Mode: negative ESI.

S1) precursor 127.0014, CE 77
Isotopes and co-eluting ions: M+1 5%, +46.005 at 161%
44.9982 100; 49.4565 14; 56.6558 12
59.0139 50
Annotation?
Probably not a sample metabolite as such: salt cluster ion, C3H4O4Na-. RT = 13.0 min

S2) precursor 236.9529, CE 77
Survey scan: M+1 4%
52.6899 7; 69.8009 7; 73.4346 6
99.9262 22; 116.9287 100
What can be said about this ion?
Likely inorganic or metal-containing ion. This scan alone may not settle the call. RT = 13.0 min

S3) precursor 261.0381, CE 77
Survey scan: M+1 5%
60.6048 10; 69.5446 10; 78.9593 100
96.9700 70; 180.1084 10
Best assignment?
[M-H]- of C6H15O9P; a weak lead is Sorbitol-6-phosphate, O=P(O)(O)OCC(O)C(O)C(O)C(O)CO or something close to it. RT = 13.0 min.
Possible structures for C6H15O9P [M-H]- (probability): Sorbitol-6-phosphate, O=P(O)(O)OCC(O)C(O)C(O)C(O)CO (0.48) | glucitol 3-phosphate, O=P(O)(O)OC(C(O)CO)C(O)C(O)CO (0.03) | not listed (0.49)

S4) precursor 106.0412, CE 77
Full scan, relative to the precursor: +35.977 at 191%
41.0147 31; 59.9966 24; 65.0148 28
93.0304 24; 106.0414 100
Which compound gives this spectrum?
Ion C5H4N3-, likely [M-H]- of C5H5N3; structure open. RT = 12.9 min.
Possible structures for C5H5N3 [M-H]- (probability): C=[n+]1ccc(=C=N)[n-]1 (0.14) | 6-methyl-1,2,4-triazacyclohepta-2,3,5,7-tetraene, CC1=CN=C=NN=C1 (0.03) | not listed (0.83)

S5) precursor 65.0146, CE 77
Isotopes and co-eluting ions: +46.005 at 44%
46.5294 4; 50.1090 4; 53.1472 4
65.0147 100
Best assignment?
Tentative composition C3HN2-. This scan alone may not settle the call. RT = 12.9 min

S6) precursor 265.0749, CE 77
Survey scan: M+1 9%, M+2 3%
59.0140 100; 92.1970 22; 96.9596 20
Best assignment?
Tentative composition C10H17O6S-. This scan alone may not settle the call. RT = 13.0 min

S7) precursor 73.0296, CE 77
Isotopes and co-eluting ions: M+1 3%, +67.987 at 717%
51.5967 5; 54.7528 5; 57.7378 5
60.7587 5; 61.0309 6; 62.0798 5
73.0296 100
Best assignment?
Tentative composition C3H5O2-. This scan alone may not settle the call. RT = 13.0 min

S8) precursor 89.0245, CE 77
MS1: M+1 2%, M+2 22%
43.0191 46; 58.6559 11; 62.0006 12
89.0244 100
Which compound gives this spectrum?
Composition C3H5O3-; not identified further. This scan alone may not settle the call. RT = 12.9 min

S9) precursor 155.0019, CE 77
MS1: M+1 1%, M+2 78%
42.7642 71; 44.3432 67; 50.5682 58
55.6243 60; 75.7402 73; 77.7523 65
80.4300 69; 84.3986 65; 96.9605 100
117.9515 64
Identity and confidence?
Composition C3H7O5S-; not identified further. This scan alone may not settle the call. Some main peaks are unassigned, so the spectrum may be mixed. RT = 13.0 min

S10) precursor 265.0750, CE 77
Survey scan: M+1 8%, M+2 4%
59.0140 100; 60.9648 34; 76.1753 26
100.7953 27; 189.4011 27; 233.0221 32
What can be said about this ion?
Composition C10H17O6S-; not identified further. This scan alone may not settle the call. Some main peaks are unassigned, so the spectrum may be mixed. RT = 12.9 min

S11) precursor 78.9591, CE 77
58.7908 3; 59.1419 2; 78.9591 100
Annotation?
Tentative composition CClO2-. This scan alone may not settle the call. RT = 12.9 min

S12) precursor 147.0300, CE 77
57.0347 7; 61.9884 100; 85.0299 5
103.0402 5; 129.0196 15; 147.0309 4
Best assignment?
Composition C5H7O5-; not identified further. Some main peaks are unassigned, so the spectrum may be mixed. The spectrum may be mixed. RT = 13.0 min

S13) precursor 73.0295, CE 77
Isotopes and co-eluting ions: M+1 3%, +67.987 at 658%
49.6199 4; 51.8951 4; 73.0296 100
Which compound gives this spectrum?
Tentative composition C3H5O2-. This scan alone may not settle the call. RT = 12.9 min

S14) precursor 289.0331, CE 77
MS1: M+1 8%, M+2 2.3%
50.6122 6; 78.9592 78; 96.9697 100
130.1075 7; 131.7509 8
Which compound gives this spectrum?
Ion C7H14O10P-, likely [M-H]- of C7H15O10P; structure open. RT = 13.0 min.
Possible structures for C7H15O10P [M-H]- (probability): glycero-manno-heptose 7-phosphate, O=P(O)(O)OCC(O)C1OC(O)C(O)C(O)C1O (0.34) | glycero-manno-heptose 1-phosphate, O=P(O)(O)OC1OC(C(O)CO)C(O)C(O)C1O (0.04) | Sedoheptulose 7-phosphate, O=C(CO)C(O)C(O)C(O)C(O)COP(=O)(O)O (0.03) | not listed (0.59)

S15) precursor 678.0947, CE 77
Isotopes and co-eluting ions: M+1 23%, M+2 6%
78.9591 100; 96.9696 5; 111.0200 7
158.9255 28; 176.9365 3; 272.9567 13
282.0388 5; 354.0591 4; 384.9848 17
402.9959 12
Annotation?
[M-H]- of C20H31N3O19P2, probably UDP-N-acetylmuramic acid, CC(=O)NC1C(OP(=O)(O)OP(=O)(O)OCC2OC(n3ccc(=O)[nH]c3=O)C(O)C2O)OC(CO)C(O)C1OC(C)C(=O)O. Class: Pyrimidine nucleotides. RT = 12.9 min.
Possible structures for C20H31N3O19P2 [M-H]- (probability): UDP-N-acetylmuramic acid, CC(=O)NC1C(OP(=O)(O)OP(=O)(O)OCC2OC(n3ccc(=O)[nH]c3=O)C(O)C2O)OC(CO)C(O)C1OC(C)C(=O)O (0.71) | CC(=O)NC1C(OP(=O)(O)OP(=O)(O)OCC2OC(n3ccc(=O)[nH]c3=O)C(O)C2O)OC(CO)C(O)C1OC(=O)CCO (0.07) | not listed (0.22)

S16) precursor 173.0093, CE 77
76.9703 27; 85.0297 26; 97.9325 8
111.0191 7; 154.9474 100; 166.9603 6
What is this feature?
Composition C6H5O6-; not identified further. This scan alone may not settle the call. Some main peaks are unassigned, so the spectrum may be mixed. The spectrum may be mixed. RT = 13.0 min

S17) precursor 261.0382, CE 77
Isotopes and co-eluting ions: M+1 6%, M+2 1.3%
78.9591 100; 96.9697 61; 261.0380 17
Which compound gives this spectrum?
[M-H]- of C6H15O9P, probably Sorbitol-6-phosphate, O=P(O)(O)OCC(O)C(O)C(O)C(O)CO. RT = 12.9 min.
Possible structures for C6H15O9P [M-H]- (probability): Sorbitol-6-phosphate, O=P(O)(O)OCC(O)C(O)C(O)C(O)CO (0.79) | not listed (0.21)

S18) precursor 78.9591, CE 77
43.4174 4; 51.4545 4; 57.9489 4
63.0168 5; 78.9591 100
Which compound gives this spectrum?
Tentative composition CClO2-. This scan alone may not settle the call. RT = 13.1 min

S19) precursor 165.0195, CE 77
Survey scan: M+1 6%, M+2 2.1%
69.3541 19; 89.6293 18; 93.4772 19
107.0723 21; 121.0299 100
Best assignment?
Ion C8H5O4-, likely [M-H]- of C8H6O4; structure open. This scan alone may not settle the call. RT = 12.9 min

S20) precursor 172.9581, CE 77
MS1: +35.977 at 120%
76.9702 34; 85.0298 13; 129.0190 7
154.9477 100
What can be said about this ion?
Likely inorganic or metal-containing ion. RT = 13.0 min

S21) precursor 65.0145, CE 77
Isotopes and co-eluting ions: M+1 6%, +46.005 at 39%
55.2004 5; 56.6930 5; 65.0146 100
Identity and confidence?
Composition C3HN2-; not identified further. This scan alone may not settle the call. RT = 13.0 min

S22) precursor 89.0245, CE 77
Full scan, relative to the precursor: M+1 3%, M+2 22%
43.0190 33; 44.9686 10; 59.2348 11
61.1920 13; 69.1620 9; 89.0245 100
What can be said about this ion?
Composition C3H5O3-; not identified further. This scan alone may not settle the call. RT = 12.9 min

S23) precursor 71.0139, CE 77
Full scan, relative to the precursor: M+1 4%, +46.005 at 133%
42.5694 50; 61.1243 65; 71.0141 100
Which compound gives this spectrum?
Composition C3H3O2-; not identified further. This scan alone may not settle the call. Some main peaks are unassigned, so the spectrum may be mixed. RT = 13.0 min

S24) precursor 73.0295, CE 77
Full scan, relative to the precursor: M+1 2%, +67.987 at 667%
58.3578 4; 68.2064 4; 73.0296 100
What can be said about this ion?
Tentative composition C3H5O2-. This scan alone may not settle the call. RT = 13.0 min

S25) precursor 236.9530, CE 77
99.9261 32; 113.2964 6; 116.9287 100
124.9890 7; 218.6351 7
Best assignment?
Likely inorganic or metal-containing ion. This scan alone may not settle the call. RT = 12.9 min

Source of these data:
Organism or sample type: Escherichia coli
MS platform: Thermo Orbitrap Exploris 240
Run details: material: bacterial cell pellet; dose: 4x MIC; strain: clinical isolate; time: 0 h
Study: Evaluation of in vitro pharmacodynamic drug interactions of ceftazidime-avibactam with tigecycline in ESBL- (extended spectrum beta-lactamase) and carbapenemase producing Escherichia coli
